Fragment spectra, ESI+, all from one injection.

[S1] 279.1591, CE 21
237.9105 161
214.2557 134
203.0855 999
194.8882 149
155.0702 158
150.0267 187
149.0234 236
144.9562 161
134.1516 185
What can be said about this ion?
Ion formula C16H23O4+; adduct and structure open. This scan alone may not settle the call. Much of the strong signal is not assigned to this ion. RT = 23.1 min

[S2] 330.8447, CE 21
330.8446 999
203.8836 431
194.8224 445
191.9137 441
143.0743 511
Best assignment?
Reads as inorganic or metal-containing ion. RT = 23.1 min

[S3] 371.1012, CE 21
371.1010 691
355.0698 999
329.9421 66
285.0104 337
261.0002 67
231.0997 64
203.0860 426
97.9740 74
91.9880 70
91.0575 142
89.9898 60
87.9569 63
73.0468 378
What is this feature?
Reads as siloxane background ion. RT = 23.1 min

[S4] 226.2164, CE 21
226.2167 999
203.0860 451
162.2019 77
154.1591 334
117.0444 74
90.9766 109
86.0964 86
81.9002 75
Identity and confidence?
Best ion formula, uncertain: C14H28NO+. This scan alone may not settle the call. The spectrum may be mixed. RT = 23.2 min

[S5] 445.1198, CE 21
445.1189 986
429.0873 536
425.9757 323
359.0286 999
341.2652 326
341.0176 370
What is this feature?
Reads as siloxane background ion. This scan alone may not settle the call. RT = 23.2 min

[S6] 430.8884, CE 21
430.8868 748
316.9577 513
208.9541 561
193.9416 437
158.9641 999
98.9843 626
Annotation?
Reads as inorganic or metal-containing ion. The spectrum may be mixed. RT = 23.2 min

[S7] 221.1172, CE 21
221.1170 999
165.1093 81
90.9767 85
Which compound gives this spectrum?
Best ion formula, uncertain: C13H17O3+. This scan alone may not settle the call. RT = 23.2 min

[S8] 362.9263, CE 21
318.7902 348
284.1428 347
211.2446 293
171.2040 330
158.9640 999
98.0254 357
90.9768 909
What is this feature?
Probably not a sample metabolite as such: salt cluster ion, C5H5O10Na6+. This scan alone may not settle the call. RT = 23.2 min

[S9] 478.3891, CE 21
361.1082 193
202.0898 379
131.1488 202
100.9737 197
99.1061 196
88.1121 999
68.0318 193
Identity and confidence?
Best ion formula, uncertain: C29H52NO4+. Much of the strong signal is not assigned to this ion. RT = 23.2 min

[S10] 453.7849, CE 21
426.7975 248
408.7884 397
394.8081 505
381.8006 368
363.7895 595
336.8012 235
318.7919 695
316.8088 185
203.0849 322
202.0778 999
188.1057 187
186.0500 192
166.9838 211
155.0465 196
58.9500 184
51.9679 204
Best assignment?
Reads as inorganic or metal-containing ion. RT = 23.2 min

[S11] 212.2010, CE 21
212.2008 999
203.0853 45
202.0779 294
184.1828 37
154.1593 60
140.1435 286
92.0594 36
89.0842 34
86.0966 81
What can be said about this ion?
Best ion formula, uncertain: C13H26NO+. RT = 23.2 min

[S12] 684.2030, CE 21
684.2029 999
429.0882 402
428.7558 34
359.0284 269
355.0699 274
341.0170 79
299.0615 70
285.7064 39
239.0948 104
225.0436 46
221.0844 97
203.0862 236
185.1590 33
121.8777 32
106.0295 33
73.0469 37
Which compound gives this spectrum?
Reads as siloxane background ion. RT = 23.2 min

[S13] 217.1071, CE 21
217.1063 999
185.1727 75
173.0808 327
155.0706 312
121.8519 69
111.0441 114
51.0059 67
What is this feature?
Best ion formula, uncertain: C10H17O5+. The call may need more than this one scan. RT = 23.2 min.
Structure candidates, most likely first: 10% bis(2-hydroxyethyl) hexanedioate, O=C(CCCCC(=O)OCCO)OCCO as [M+H-H2O]+ | 10% Lactone G (AA-DEG), O=C1CCCCC(=O)OCCOCCO1 as [M+H]+ | 7% 6-[2-(2-hydroxyethoxy)ethoxy]-6-oxohexanoic acid, O=C(O)CCCCC(=O)OCCOCCO as [M+H-H2O]+ | 73% not listed

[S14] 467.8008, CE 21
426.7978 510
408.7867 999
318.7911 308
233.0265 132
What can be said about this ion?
Reads as inorganic or metal-containing ion. The spectrum may be mixed. RT = 23.2 min

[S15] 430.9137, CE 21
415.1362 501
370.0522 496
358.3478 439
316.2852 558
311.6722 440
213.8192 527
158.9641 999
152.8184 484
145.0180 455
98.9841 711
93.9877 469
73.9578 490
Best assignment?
Reads as inorganic or metal-containing ion. The spectrum may be mixed. RT = 23.2 min

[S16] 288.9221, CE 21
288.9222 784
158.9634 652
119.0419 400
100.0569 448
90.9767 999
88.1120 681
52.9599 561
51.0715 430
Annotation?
Reads as inorganic or metal-containing ion. This scan alone may not settle the call. The spectrum may be mixed. RT = 23.2 min

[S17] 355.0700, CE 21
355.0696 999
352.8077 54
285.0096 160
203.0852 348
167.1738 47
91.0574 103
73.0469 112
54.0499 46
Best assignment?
Reads as siloxane background ion. RT = 23.2 min

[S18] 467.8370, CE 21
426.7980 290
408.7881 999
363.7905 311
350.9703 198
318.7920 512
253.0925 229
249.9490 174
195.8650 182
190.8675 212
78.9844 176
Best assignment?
Reads as inorganic or metal-containing ion. RT = 23.2 min

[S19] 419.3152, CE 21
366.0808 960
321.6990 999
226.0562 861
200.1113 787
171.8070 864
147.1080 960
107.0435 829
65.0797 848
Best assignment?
Best ion formula, uncertain: C26H43O4+. This scan alone may not settle the call. Much of the strong signal is not assigned to this ion. RT = 23.2 min

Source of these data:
Source: Homo sapiens; human cytomegalovirus
Instrument: Thermo Orbitrap Exploris 240
Study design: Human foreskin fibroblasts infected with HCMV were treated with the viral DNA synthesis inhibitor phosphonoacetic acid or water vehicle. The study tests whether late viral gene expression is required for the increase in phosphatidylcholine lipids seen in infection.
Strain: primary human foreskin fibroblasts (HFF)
Material: cultured primary fibroblast cells
Time: 72 hours post infection
Method: positive mode, reversed phase C18
Treatment: HCMV infection with vehicle (water)
Title: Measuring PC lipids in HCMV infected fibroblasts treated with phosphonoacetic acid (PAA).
